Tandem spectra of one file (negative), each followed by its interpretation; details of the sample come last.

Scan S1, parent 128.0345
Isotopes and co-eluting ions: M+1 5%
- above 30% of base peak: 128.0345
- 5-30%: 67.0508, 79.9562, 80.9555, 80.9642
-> Tentative composition C5H6NO3-. tR 27 s. Energy setting: 57.

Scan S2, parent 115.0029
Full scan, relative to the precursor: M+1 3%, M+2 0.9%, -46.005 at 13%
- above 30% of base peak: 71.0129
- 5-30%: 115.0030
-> Composition C4H3O4-; not identified further. A better scan would help confirm this. tR 27 s. Energy setting: 57.
Peak formulas, by exact mass: 71.0129 C3H3O2- loss of CO2 | 115.0030 C4H3O4- precursor

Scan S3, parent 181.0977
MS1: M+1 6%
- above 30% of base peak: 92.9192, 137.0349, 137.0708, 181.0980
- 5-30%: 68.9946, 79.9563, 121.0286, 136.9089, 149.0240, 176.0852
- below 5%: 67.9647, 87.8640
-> C9H13N2O2-; most likely C9H14N2O2 as [M-H]-. No structure assigned. tR 27 s. Energy setting: 57.
Chance of each structure for C9H14N2O2 [M-H]-: 0.26 5-pentan-2-yl-1H-pyrimidine-2,4-dione, CCCC(C)c1c[nH]c(=O)[nH]c1=O | 0.07 CCC1(CC)C(=O)NC(=O)N=C1C (in silico) | 0.05 6-methyl-5-(2-methylpropyl)-1H-pyrimidine-2,4-dione, Cc1[nH]c(=O)[nH]c(=O)c1CC(C)C | 0.03 5,5-diethyl-2-methyl-1H-pyrimidine-4,6-dione, CCC1(CC)C(=O)N=C(C)NC1=O | 0.59 none of these
Peak formulas, by exact mass: 121.0286 C7H5O2- loss of C2H8N2 | 137.0349 C6H5N2O2- loss of C3H8 | 137.0708 C7H9N2O- loss of C2H4O | 181.0980 C9H13N2O2- precursor

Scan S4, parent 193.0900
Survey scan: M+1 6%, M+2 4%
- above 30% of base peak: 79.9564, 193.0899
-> Tentatively octane-1-sulfonic acid, CCCCCCCCS(=O)(=O)O (C8H18O3S, [M-H]-). tR 27 s. Energy setting: 57.
Chance of each structure for C8H18O3S [M-H]-: 0.66 octane-1-sulfonic acid, CCCCCCCCS(=O)(=O)O | 0.34 none of these

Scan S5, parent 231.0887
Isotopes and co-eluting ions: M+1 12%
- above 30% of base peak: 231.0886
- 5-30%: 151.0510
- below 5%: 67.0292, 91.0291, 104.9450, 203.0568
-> Tentative composition C11H11N4O2-. A better scan would help confirm this. tR 28 s. Energy setting: 57.
Chance of each structure for C11H12N4O2 [M-H]-: 0.14 O=C1NC(=Cc2c[nH]cn2)C(=O)N2CCCC12 (in silico) | 0.86 none of these
Peak formulas, by exact mass: 67.0292 C3H3N2- | 91.0291 C5H3N2- | 151.0510 C7H7N2O2- loss of C4H4N2 | 203.0568 C9H7N4O2- loss of C2H4 | 231.0886 C11H11N4O2- precursor

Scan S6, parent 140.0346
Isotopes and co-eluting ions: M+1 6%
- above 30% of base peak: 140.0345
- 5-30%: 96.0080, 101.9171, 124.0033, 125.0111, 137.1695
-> Tentative composition C6H6NO3-. tR 28 s. Energy setting: 57.
Peak formulas, by exact mass: 96.0080 C4H2NO2- loss of C2H4O | 140.0345 C6H6NO3- precursor

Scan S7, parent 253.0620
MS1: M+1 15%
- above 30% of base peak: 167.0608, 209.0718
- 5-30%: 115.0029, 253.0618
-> Tentatively 9H-Pyrido(3,4-b)indole-3-carboxylic acid, 1-acetyl-, CC(=O)c1nc(C(=O)O)cc2c1[nH]c1ccccc12 (C14H10N2O3, [M-H]-). tR 29 s. Energy setting: 57.
Chance of each structure for C14H10N2O3 [M-H]-: 0.64 9H-Pyrido(3,4-b)indole-3-carboxylic acid, 1-acetyl-, CC(=O)c1nc(C(=O)O)cc2c1[nH]c1ccccc12 | 0.06 1-acetylpyrido[3,4-b]indole-1-carboxylic acid, CC(=O)C1(C(=O)O)N=CC=C2C1=Nc1ccccc12 | 0.03 6-acetyl-9H-pyrido[3,4-b]indole-3-carboxylic acid, CC(=O)c1ccc2[nH]c3cnc(C(=O)O)cc3c2c1 | 0.27 none of these
Peak formulas, by exact mass: 167.0608 C11H7N2- loss of C3H2O3 | 209.0718 C13H9N2O- loss of CO2 | 253.0618 C14H9N2O3- precursor

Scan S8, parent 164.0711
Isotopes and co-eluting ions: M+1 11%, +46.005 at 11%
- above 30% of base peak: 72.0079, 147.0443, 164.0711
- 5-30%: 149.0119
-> C9H10NO2-; most likely C9H11NO2 as [M-H]-. No structure assigned. tR 29 s. Energy setting: 57.
Chance of each structure for C9H11NO2 [M-H]-: 0.15 Phenylalanine, NC(Cc1ccccc1)C(=O)O | 0.85 none of these
Peak formulas, by exact mass: 72.0079 C2H2NO2- loss of C7H8 | 147.0443 C9H7O2- loss of NH3 | 164.0711 C9H10NO2- precursor

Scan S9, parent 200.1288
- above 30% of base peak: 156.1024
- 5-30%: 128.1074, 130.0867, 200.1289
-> C10H18NO3-; most likely C10H19NO3 as [M-H]-. No structure assigned. Likely class: Carboxylic acids and derivatives. The spectrum may be mixed. tR 29 s. Energy setting: 57.
Peak formulas, by exact mass: 128.1074 C7H14NO- loss of C3H4O2 | 130.0867 C6H12NO2- loss of C4H6O | 156.1024 C8H14NO2- loss of C2H4O | 200.1289 C10H18NO3- precursor

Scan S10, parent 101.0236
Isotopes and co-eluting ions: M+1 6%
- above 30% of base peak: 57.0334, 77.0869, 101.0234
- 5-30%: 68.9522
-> Tentative composition C4H5O3-. tR 29 s. Energy setting: 57.

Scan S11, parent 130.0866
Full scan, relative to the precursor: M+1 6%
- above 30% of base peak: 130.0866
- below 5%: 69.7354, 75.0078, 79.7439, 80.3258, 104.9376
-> Tentative composition C6H12NO2-. A better scan would help confirm this. tR 29 s. Energy setting: 57.

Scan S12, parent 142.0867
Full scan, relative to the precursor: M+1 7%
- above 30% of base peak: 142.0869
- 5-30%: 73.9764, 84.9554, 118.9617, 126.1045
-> Tentative composition C7H12NO2-. tR 30 s. Energy setting: 57.

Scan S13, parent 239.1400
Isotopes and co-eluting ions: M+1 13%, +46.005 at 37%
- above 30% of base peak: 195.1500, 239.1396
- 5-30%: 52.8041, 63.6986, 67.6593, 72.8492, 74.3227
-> Tentative composition C12H19N2O3-. A better scan would help confirm this. tR 30 s. Energy setting: 57.
Peak formulas, by exact mass: 195.1500 C11H19N2O- loss of CO2 | 239.1396 C12H19N2O3- precursor

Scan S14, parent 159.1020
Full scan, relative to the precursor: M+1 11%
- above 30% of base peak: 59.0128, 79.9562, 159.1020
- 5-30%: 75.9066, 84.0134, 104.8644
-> C8H15O3-; most likely C8H16O3 as [M-H]-. No structure assigned. tR 30 s. Energy setting: 57.

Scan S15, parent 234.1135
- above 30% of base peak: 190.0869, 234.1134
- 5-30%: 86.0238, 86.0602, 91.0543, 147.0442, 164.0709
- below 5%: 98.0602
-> C13H16NO3-; most likely C13H17NO3 as [M-H]-. No structure assigned. A better scan would help confirm this. The spectrum may be mixed. tR 30 s. Energy setting: 57.
Chance of each structure for C13H17NO3 [M-H]-: 0.13 CC(CC=O)NC(Cc1ccccc1)C(=O)O (in silico) | 0.06 Phe-C4:0, CCCC(=O)NC(Cc1ccccc1)C(=O)O | 0.81 none of these
Peak formulas, by exact mass: 86.0238 C3H4NO2- | 86.0602 C4H8NO- | 91.0543 C7H7- | 98.0602 C5H8NO- | 147.0442 C9H7O2- loss of C4H9NO | 164.0709 C9H10NO2- loss of C4H6O | 190.0869 C11H12NO2- loss of C2H4O | 234.1134 C13H16NO3- precursor

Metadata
Acquired on: Thermo Q Exactive HF hybrid Orbitrap
Study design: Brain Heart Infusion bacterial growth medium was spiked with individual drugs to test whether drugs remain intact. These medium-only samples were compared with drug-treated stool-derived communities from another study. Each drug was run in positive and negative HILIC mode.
Sample metadata: dose: 20 µM; medium: Brain Heart Infusion; treatment: Enalaprilmaleate; material: bacterial growth medium; run type: medium control
Dataset: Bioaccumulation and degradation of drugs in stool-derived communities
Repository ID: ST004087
